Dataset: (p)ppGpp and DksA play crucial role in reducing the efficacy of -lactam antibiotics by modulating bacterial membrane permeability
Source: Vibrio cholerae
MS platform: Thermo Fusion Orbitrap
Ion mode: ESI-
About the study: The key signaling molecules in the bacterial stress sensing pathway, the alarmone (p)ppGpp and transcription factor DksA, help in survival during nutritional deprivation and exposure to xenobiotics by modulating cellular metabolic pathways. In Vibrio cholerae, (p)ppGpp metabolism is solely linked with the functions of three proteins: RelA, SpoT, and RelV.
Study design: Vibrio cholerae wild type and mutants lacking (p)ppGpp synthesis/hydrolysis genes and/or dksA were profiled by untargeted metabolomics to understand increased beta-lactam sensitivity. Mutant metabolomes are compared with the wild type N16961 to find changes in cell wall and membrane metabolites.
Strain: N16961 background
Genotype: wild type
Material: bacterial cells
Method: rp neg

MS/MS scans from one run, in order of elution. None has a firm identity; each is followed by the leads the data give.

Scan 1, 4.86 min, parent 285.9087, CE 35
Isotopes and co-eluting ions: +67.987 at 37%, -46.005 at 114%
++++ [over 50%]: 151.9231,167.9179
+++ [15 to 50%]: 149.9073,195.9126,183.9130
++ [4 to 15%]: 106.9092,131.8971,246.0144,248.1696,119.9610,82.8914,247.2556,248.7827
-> Reads as inorganic or metal-containing ion. (p = 0.80)

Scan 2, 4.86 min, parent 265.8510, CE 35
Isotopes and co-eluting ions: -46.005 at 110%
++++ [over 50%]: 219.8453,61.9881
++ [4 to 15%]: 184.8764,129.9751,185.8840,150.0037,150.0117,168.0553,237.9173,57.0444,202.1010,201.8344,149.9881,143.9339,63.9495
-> Reads as inorganic or metal-containing ion. (p = 0.80)

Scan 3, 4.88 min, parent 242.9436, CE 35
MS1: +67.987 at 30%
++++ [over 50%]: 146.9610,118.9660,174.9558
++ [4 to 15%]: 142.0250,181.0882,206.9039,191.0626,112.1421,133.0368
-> Reads as inorganic or metal-containing ion. (p = 0.80)

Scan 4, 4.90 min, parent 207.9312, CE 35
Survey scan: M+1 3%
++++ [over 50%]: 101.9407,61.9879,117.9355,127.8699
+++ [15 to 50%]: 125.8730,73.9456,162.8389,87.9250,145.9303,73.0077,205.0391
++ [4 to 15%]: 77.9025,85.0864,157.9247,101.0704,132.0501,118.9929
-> Reads as inorganic or metal-containing ion. (p = 0.80)

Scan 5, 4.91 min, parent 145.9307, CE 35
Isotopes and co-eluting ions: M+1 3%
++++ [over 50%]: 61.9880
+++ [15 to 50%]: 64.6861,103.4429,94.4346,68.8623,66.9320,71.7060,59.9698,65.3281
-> Reads as inorganic or metal-containing ion. A better scan would help confirm this. (p = 0.78)

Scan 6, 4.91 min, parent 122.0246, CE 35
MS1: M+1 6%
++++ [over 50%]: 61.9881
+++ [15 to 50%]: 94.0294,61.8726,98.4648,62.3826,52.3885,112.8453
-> The ion is C6H4NO2-. A better scan would help confirm this. Some main peaks are unassigned, so the spectrum may be mixed.

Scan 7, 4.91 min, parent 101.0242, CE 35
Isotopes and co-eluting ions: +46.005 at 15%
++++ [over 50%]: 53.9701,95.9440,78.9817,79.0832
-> Ion formula probably C4H5O3-. Possibly formed in the source. Some main peaks are unassigned, so the spectrum may be mixed.

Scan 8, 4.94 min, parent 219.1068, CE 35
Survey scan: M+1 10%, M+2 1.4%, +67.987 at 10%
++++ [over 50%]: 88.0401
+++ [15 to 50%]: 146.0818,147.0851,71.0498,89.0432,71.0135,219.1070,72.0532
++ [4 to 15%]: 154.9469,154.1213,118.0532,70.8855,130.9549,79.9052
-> Ion C9H16NO5-, likely [M-H]- of C9H17NO5; structure open. Class: Carboxylic acids and derivatives. The selected precursor is its M+1 isotope peak. (p = 0.71)

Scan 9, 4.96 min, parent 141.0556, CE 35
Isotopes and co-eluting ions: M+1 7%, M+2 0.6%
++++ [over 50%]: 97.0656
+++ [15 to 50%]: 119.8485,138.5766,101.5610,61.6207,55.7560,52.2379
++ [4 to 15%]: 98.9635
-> Ion C7H9O3-, likely [M-H]- of C7H10O3; structure open. Some main peaks are unassigned, so the spectrum may be mixed.

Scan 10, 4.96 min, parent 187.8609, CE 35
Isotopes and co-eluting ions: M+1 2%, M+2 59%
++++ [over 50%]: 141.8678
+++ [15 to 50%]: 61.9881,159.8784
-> Reads as inorganic or metal-containing ion. A better scan would help confirm this. (p = 0.78)

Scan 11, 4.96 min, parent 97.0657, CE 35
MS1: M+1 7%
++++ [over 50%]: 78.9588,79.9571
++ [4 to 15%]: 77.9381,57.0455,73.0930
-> Ion formula probably C6H9O-. Possibly formed in the source. Some main peaks are unassigned, so the spectrum may be mixed.

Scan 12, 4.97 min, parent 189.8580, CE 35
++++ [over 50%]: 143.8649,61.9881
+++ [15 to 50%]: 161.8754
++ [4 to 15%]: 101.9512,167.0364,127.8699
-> Reads as inorganic or metal-containing ion. A better scan would help confirm this. (p = 0.78)

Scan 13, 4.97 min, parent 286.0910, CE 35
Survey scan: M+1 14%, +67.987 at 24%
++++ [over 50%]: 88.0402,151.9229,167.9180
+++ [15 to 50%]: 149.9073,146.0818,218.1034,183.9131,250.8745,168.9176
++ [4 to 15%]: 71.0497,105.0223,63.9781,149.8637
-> Ion formula probably C10H17NNaO7-. Another ion of the same compound would help confirm this. Some main peaks are unassigned, so the spectrum may be mixed.

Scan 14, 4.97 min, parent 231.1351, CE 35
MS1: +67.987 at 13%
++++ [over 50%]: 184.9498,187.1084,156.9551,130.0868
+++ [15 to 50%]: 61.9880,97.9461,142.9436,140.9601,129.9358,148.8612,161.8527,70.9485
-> The ion is C10H19N2O4-. Some main peaks are unassigned, so the spectrum may be mixed.

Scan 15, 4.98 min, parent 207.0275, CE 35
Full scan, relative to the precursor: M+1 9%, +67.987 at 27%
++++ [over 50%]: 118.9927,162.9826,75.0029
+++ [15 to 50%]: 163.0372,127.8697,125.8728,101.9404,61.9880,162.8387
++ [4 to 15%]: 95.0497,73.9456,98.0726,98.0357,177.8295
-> The ion is C8H8NaO5-. Another ion of the same compound would help confirm this. Some main peaks are unassigned, so the spectrum may be mixed.

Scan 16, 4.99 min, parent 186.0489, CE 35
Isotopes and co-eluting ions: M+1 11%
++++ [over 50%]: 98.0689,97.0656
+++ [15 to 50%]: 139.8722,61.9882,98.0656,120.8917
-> Ion formula probably C8H9O5-. The selected precursor is its M+1 isotope peak.

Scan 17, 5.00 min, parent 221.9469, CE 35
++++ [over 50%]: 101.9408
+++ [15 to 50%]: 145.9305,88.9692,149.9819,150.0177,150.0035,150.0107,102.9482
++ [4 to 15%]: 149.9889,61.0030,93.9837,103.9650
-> Reads as inorganic or metal-containing ion. (p = 0.80)

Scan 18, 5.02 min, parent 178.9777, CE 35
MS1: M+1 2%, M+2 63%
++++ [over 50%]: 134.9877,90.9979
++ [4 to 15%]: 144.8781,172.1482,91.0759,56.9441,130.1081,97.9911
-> Mass differences fit CO2 to 134.9877. No formula scored well. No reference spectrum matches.

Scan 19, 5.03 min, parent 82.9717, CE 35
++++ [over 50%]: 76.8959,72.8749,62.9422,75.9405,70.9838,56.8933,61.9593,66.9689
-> Reads as inorganic or metal-containing ion. (p = 0.65)

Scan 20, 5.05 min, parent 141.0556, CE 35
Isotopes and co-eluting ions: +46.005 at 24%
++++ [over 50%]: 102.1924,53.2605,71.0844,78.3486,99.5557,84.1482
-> Ion formula probably C7H9O3-. A better scan would help confirm this. Some main peaks are unassigned, so the spectrum may be mixed.

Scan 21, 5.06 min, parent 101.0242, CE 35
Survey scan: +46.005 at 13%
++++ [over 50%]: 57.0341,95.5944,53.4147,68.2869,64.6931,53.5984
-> Ion formula probably C4H5O3-. Possibly formed in the source. Some main peaks are unassigned, so the spectrum may be mixed.

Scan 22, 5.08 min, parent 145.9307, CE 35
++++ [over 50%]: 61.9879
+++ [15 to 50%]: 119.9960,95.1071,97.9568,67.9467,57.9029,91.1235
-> Reads as inorganic or metal-containing ion. (p = 0.65)

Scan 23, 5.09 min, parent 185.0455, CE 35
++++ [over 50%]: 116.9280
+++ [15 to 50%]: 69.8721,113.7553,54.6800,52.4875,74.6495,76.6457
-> Ion formula probably C8H9O5-. A better scan would help confirm this. Some main peaks are unassigned, so the spectrum may be mixed. The spectrum may be mixed.

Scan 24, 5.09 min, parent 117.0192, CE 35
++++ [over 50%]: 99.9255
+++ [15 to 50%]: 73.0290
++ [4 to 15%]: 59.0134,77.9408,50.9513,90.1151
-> The ion is C4H5O4-. Some main peaks are unassigned, so the spectrum may be mixed. The spectrum may be mixed.

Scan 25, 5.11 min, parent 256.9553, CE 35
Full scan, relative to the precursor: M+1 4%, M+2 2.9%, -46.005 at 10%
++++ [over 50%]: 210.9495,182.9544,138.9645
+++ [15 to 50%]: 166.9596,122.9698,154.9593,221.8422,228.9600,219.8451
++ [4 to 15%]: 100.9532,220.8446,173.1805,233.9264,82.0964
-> Reads as inorganic or metal-containing ion. (p = 0.80)
